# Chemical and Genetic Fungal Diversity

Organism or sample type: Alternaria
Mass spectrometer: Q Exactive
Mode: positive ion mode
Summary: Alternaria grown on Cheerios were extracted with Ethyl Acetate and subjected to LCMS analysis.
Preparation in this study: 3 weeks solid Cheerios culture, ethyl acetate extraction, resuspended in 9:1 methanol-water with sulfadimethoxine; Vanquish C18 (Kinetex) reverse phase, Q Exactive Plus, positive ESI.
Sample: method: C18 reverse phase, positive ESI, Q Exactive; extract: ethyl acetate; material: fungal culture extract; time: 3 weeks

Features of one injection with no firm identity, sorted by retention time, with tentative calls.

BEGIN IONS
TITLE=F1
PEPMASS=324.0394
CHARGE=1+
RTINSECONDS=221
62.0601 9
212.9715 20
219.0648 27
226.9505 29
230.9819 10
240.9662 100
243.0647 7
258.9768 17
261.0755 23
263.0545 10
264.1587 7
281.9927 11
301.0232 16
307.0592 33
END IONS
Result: Probably not a sample metabolite as such: calcium adduct ion, CaC9H17N2O6Cl+.

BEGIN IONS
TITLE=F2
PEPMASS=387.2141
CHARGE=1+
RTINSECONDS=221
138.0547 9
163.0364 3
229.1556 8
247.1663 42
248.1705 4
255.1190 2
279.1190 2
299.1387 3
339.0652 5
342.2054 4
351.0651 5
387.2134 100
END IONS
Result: C21H32NaO5+; most likely C21H32O5 as [M+Na]+. No structure assigned. This scan alone may not settle the call.

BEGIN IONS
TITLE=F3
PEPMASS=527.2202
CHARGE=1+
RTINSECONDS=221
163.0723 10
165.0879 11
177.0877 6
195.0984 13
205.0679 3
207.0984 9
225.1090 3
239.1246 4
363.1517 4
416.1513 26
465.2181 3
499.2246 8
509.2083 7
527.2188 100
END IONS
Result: Losses from the precursor: CO to 499.2246. Formula candidates: C22H36N2NaO11+ (score 0.12, explains 93%).

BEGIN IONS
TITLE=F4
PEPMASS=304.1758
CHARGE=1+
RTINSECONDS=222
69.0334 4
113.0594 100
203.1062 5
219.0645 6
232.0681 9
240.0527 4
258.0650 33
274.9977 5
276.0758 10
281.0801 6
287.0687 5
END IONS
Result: C14H26NO6+; most likely C14H22O6 as [M+NH4]+. No structure assigned. This scan alone may not settle the call.
Ranked candidates for C14H22O6 [M+NH4]+: C=C(C)C(=O)OCCOCCOCCOC(=O)C(=C)C, p=45%; none of these, p=55%

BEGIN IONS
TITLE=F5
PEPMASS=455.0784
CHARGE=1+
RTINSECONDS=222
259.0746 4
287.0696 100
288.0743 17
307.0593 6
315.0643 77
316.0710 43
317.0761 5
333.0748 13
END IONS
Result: Unassigned.

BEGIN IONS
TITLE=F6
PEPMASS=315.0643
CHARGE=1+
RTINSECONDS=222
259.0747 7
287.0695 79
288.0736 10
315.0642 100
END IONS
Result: Losses from the precursor: CO to 287.0695. Fragments: 287.0695 C19H11O3+, 259.0747 C18H11O2+. Ion formula probably C20H11O4+.
Ranked candidates for C20H10O4 [M+H]+: 6-(5,8-dioxonaphthalen-2-yl)naphthalene-1,4-dione, O=C1C=CC(=O)c2cc(-c3ccc4c(c3)C(=O)C=CC4=O)ccc21, p=25%; O=C1C=CC(=O)c2c1cccc2-c1cccc2c1C(=O)C=CC2=O (in silico), p=5%; O=C1C=CC(=O)c2cc(-c3cccc4c3C(=O)C=CC4=O)ccc21, p=3%; none of these, p=67%

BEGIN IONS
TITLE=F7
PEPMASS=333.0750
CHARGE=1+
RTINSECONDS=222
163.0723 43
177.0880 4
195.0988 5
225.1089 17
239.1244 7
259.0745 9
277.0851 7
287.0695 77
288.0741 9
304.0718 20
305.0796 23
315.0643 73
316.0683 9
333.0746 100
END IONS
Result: Losses from the precursor: H2O to 315.0643, CO to 305.0796, CH2O2 to 287.0695, C2H2O3 to 259.0745. C20H13O5+; most likely C20H12O5 as [M+H]+. No structure assigned.

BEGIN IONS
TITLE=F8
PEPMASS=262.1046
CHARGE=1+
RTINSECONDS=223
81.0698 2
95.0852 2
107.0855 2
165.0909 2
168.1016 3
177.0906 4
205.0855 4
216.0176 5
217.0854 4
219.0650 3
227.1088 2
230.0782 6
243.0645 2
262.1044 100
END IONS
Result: Losses from the precursor: CH4O to 230.0782. C12H17NNaO4+; most likely C12H17NO4 as [M+Na]+. No structure assigned. This scan alone may not settle the call.
Ranked candidates for C12H17NO4 [M+Na]+: Dihydroisoflavipucine, Cc1cc2c(c(=O)[nH]1)OC(C(O)CC(C)C)O2, p=14%; none of these, p=86%

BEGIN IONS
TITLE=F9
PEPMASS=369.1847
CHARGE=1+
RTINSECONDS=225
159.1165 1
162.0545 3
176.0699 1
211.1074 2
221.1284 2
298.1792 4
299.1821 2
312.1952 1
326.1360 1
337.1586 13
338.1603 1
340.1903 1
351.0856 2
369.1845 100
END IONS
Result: Losses from the precursor: CH4O to 337.1586. By mass alone: 159.1165 C12H15+.

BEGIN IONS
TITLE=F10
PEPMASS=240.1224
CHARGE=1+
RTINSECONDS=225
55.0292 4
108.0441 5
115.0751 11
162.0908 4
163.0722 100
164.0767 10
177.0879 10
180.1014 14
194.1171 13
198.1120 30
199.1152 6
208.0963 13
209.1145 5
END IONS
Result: Losses from the precursor: CH4O to 208.0963, C2H2O to 198.1120, CH2O2 to 194.1171, C2H4O2 to 180.1014. Peaks explained: 208.0963 C11H14NO3+, 198.1120 C10H16NO3+, 194.1171 C11H16NO2+, 180.1014 C10H14NO2+, 115.0751 C6H11O2+, 108.0441 C6H6NO+. C12H18NO4+; most likely C12H17NO4 as [M+H]+. No structure assigned. Much of the strong signal is not assigned to this ion.

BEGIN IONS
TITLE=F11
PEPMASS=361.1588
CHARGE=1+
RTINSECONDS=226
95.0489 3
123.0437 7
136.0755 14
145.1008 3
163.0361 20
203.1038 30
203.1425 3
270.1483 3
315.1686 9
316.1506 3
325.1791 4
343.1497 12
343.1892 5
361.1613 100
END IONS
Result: Ion formula probably C18H26NaO6+.

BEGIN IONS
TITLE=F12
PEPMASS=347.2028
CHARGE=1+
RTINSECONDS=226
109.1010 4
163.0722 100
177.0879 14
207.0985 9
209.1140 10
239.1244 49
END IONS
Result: Tentatively COCNc1nc(N(COC)COC)nc(N(COC)COC)n1 (C13H26N6O5, [M+H]+). Likely class: Triazines.
Ranked candidates for C13H26N6O5 [M+H]+: COCNc1nc(N(COC)COC)nc(N(COC)COC)n1, p=69%; none of these, p=31%

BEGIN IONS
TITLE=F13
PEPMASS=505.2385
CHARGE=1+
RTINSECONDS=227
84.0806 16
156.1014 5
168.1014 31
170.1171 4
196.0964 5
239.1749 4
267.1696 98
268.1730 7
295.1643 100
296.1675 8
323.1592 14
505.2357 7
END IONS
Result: By mass alone: 156.1014 C8H14NO2+, 84.0806 C5H10N+. Formula candidates: C23H41N2O6S2+ (score 0.15, explains 96%).

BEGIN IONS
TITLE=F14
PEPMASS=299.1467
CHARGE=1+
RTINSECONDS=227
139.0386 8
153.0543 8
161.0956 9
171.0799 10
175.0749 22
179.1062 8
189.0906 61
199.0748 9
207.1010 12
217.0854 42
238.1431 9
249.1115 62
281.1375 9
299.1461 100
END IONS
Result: Ion formula probably C13H24NaO6+. Another ion of the same compound would help confirm this.

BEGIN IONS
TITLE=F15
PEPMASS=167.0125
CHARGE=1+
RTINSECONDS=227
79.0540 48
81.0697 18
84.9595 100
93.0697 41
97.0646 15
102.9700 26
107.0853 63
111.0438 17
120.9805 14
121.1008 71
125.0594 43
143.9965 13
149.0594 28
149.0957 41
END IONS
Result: Reads as inorganic or metal-containing ion. This scan alone may not settle the call.
